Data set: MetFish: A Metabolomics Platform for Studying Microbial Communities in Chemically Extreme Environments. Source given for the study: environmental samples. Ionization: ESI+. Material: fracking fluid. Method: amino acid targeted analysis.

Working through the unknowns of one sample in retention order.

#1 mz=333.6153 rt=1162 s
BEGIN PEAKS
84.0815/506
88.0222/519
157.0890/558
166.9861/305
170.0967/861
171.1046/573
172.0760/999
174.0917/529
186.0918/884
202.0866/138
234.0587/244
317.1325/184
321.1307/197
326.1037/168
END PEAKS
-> Low-mass fragments fit 84.0815 C5H10N+. Possible markers: 84.0815 (lysine or pipecolate immonium).

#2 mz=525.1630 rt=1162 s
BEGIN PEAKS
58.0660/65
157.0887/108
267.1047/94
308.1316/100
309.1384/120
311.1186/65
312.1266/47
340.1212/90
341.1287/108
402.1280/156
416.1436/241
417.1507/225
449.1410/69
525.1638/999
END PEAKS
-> Low-mass fragments fit 58.0660 C3H8N+.

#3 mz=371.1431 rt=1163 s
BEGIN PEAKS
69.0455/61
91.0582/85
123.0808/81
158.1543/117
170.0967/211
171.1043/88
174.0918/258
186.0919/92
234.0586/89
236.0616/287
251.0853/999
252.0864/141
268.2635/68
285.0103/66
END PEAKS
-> Ranked ion formulas (unconfirmed): C20H23N2O3S+, score 0.76. The first would be C20H22N2O3S as [M+H]+. Under C20H23N2O3S+: fragments: 251.0853 C12H15N2O2S+, 234.0586 C12H12NO2S+, 186.0919 C12H12NO+, 123.0808 C8H11O+, 91.0582 C4H11S+, 69.0455 C3H5N2+.

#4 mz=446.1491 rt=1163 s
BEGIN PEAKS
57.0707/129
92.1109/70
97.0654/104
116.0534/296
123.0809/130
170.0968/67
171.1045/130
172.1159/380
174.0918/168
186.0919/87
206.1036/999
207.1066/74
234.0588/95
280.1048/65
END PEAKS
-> Ranked ion formulas (unconfirmed): C19H28NO9S+, score 0.74. Under C19H28NO9S+: main product ions: 280.1048 C10H18NO8+, 234.0588 C12H12NO2S+, 206.1036 C8H16NO5+, 186.0919 C12H12NO+, 172.1159 C9H18NS+, 123.0809 C8H11O+, 97.0654 C6H9O+, 57.0707 C4H9+.

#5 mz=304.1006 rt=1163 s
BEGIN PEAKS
88.0222/224 C3H6NS+
95.0862/53 C7H11+
97.0655/62 C6H9O+
99.0447/63 C5H7O2+
113.0603/60 C6H9O2+
160.0759/76 C10H10NO+
171.1044/297
174.0917/167
197.1203/125 C14H15N+•
203.0944/285 C12H13NO2+•
220.0793/72 C12H14NOS+ (loss of C4H4O2)
220.9906/89
225.1153/60 C15H15NO+•
304.1004/999 precursor
END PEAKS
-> Best ion formula, uncertain: C16H18NO3S+. Estimated probability 0.54.

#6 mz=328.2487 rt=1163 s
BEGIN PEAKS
57.0708/260 C4H9+
81.0706/310 C6H9+
95.0863/220 C7H11+
97.0655/417 C6H9O+
98.9848/999
99.0447/167 C5H7O2+
109.1018/297 C8H13+
111.0809/240 C7H11O+
113.0601/337 C6H9O2+
121.1017/193 C9H13+
123.0809/363 C8H11O+
139.0757/187 C8H11O2+
248.0204/804
268.2639/506
END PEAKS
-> Best ion formula, uncertain: C18H34NO4+. Estimated probability 0.69.
Chance of each structure for C18H33NO4 [M+H]+: 9-nitrooctadecenoic acid, CCCCCCCCC=C(CCCCCCCC(=O)O)[N+](=O)[O-] (0.20) | none of these (0.80)

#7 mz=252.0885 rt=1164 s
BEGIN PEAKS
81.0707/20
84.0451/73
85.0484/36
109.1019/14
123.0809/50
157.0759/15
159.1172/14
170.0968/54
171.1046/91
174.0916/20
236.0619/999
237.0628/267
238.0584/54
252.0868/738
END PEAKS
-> [M+H]+ of C12H14N2O2S, probably Dansylamide, CN(C)c1cccc2c(S(N)(=O)=O)cccc12. Class: Naphthalenes. What was isolated is the M+1 isotope of that ion. Estimated probability 0.90.

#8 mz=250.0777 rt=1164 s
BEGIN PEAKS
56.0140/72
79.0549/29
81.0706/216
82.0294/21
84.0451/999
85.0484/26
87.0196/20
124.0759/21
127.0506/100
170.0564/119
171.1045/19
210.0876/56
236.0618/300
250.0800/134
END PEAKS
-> Not annotated.

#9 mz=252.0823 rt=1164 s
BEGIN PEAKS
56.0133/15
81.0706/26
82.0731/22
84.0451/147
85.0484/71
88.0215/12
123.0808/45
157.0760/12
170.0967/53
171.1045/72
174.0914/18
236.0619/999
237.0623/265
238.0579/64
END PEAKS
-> Low-mass fragments fit 84.0451 C4H6NO+.

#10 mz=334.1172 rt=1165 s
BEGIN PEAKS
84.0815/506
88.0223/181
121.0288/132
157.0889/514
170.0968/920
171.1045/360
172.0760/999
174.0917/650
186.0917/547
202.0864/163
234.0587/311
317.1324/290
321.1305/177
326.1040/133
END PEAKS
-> Low-mass fragments fit 84.0815 C5H10N+. Possible markers: 84.0815 (lysine or pipecolate immonium).

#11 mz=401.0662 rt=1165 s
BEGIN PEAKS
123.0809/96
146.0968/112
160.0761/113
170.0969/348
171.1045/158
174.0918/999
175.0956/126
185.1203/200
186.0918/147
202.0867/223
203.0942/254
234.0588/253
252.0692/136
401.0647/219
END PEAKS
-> Low-mass fragments fit 146.0968 C10H12N+, 123.0809 C8H11O+.

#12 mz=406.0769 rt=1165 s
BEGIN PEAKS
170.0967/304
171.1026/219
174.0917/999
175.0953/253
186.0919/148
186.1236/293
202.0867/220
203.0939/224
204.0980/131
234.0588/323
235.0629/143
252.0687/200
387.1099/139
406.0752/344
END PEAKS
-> No annotation.

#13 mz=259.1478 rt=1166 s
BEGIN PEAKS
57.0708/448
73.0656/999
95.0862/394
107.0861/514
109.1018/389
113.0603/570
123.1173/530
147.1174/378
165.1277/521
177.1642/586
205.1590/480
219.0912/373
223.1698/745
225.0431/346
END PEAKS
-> Low-mass fragments fit 123.1173 C9H15+, 113.0603 C6H9O2+, 109.1018 C8H13+, 107.0861 C8H11+, 95.0862 C7H11+, 73.0656 C4H9O+, 57.0708 C4H9+.

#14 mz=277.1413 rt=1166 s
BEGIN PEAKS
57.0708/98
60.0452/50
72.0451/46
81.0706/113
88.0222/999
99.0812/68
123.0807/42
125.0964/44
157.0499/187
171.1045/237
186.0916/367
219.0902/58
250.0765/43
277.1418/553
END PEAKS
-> Ion formula C14H22NaO4+; adduct and structure open. This ion alone may not settle the call. Much of the strong signal is not assigned to this ion.

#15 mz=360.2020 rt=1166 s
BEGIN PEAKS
57.0707/549 C4H9+
69.0707/342 C5H9+
95.0862/495 C7H11+
97.0654/648 C6H9O+
99.0447/369 C5H7O2+
109.1018/317 C8H13+
111.0809/398 C7H11O+
113.0602/999 C6H9O2+
116.0533/344
121.1016/434 C9H13+
123.0809/549 C8H11O+
170.0969/432
171.1031/371
174.0919/522
END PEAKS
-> Best ion formula, uncertain: C17H30NO7+. Estimated probability 0.54.
